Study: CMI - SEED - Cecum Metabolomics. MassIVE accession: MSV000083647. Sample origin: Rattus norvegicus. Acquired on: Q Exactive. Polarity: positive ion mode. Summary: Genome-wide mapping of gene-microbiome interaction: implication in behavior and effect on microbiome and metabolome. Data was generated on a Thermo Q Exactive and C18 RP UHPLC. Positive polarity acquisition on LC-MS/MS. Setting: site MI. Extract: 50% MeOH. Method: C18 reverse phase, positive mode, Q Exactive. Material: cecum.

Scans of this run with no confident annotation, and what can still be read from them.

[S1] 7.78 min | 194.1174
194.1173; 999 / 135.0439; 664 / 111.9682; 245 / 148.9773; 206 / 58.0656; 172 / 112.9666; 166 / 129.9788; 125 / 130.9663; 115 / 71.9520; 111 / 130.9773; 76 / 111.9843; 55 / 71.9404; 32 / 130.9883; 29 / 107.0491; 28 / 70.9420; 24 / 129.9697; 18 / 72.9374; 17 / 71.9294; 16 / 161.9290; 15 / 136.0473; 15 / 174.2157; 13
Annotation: Mass differences fit C3H9N to 135.0439. Ion C11H16NO2+, likely [M]+ of C11H16NO2; structure open.

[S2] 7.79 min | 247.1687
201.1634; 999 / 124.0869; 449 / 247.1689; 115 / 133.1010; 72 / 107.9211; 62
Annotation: Mass differences fit CH2O2 to 201.1634. Ion C16H23O2+, likely [M+H]+ of C16H22O2; structure open. Confidence 0.89.
Possible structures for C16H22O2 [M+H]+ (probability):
- 2-[4-[(1R,2R)-2-methylcyclohexyl]phenyl]propanoic acid, CC(C(=O)O)c1ccc(C2CCCCC2C)cc1, p=0.23
- CC1(C(=O)O)CC2CC1C=C2C12CCC(CC1)C2, p=0.04
- CC1CC2CC1C1C2C2CC1C1(CCOC1=O)C2, p=0.03
- not listed, p=0.70

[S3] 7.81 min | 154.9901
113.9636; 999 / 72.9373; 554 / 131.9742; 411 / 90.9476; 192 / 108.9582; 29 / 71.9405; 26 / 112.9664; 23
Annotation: Reads as inorganic or metal-containing ion. Confidence 0.80.

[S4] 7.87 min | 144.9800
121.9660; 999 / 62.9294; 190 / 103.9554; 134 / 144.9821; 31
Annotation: Reads as inorganic or metal-containing ion. This scan alone may not settle the call. Confidence 0.78.

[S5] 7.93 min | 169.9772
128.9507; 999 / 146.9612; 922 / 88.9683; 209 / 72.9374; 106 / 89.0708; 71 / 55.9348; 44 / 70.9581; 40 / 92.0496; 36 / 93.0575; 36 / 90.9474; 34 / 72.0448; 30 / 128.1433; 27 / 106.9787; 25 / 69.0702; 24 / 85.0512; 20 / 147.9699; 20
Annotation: Reads as inorganic or metal-containing ion. Confidence 0.80.

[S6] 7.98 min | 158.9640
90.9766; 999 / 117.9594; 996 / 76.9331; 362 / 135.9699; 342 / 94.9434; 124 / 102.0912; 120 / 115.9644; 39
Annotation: Reads as inorganic or metal-containing ion. Confidence 0.80.

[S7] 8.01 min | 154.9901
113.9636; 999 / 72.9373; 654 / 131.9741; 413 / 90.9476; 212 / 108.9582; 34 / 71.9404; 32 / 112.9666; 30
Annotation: Reads as inorganic or metal-containing ion. Confidence 0.80.

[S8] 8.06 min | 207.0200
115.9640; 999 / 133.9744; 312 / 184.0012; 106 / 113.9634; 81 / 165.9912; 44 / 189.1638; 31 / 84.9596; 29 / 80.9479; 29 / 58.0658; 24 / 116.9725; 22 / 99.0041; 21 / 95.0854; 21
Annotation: Reads as inorganic or metal-containing ion. This scan alone may not settle the call. Confidence 0.78.

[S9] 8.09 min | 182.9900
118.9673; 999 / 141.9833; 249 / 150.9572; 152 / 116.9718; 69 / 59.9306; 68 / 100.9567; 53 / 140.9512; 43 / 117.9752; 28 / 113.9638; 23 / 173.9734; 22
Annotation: Reads as inorganic or metal-containing ion. Confidence 0.80.

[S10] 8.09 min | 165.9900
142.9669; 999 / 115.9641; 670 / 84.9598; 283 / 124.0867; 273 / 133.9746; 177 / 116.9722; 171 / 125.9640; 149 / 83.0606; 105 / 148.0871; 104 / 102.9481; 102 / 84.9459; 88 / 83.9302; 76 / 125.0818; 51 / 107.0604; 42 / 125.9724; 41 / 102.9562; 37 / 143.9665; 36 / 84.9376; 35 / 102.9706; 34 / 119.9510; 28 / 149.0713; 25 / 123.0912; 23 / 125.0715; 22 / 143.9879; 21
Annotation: Reads as inorganic or metal-containing ion. Confidence 0.80.

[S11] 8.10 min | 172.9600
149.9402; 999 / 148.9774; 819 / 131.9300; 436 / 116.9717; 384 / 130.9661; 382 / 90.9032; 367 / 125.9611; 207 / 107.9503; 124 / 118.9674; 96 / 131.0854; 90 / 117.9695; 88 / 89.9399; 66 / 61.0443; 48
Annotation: Reads as inorganic or metal-containing ion. Confidence 0.80.

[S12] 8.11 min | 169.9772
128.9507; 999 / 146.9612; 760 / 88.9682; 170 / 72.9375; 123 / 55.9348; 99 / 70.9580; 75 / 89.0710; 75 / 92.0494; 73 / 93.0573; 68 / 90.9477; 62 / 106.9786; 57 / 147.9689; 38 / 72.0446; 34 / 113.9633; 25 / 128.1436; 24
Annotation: Reads as inorganic or metal-containing ion. Confidence 0.80.

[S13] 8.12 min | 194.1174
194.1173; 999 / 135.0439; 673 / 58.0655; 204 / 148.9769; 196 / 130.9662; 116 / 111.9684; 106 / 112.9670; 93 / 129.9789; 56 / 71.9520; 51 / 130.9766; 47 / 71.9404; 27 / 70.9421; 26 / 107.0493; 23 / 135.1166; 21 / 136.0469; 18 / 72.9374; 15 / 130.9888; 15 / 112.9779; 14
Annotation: Mass differences fit C3H9N to 135.0439. Ion C11H16NO2+, likely [M]+ of C11H16NO2; structure open. Confidence 0.75.
Possible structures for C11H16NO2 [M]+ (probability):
- (4-carboxyphenyl)methyl-trimethylazanium, C[N+](C)(C)Cc1ccc(C(=O)O)cc1, p=0.53
- not listed, p=0.47

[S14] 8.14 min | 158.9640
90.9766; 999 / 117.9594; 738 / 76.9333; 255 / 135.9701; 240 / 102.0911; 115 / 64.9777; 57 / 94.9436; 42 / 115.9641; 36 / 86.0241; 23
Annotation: Reads as inorganic or metal-containing ion. Confidence 0.80.

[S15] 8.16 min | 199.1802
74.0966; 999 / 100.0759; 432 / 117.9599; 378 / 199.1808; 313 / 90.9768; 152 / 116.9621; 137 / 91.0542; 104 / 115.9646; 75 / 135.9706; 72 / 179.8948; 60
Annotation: Ion C11H23N2O+, likely [M+H]+ of C11H22N2O; structure open. Likely class: Organic carbonic acids and derivatives. Confidence 0.75.
Possible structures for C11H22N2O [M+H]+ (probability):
- 3-cyclohexyl-1,1-diethylurea, CCN(CC)C(=O)NC1CCCCC1, p=0.49
- not listed, p=0.51
